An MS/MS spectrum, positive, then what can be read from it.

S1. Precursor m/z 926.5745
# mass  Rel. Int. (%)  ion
286.9614  100
599.6352  14
603.7181  13
627.6942  8
629.6484  8
663.5609  18
666.6816  26
740.6519  7
741.5919  80
743.0302  8
780.9924  8
785.8676  7
808.9442  8
814.2183  8
828.7340  11
841.7450  24
842.4958  13  C47H73NO10P+ loss of C2H12O3
866.8485  10
869.2626  14
882.7441  8
908.6866  100
909.6152  23
Result: Tentative composition C49H85NO13P+. Retention time: 2546 s.

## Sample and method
Sample origin: Mus musculus; MERS coronavirus
MS platform: LTQ Orbitrap Velos
Sample: material: lung; strain: C57BL/6J-hDPP4; dose: 5x10^6 pfu; treatment: icMERS-CoV MA1 infection, 5x10^6 pfu; time: day 7; method: lipidomics LC-MS/MS positive mode, LTQ Orbitrap Velos, HSS T3
Study: Mouse lung lipidome response to an icMERS coronavirus MM001
Tags: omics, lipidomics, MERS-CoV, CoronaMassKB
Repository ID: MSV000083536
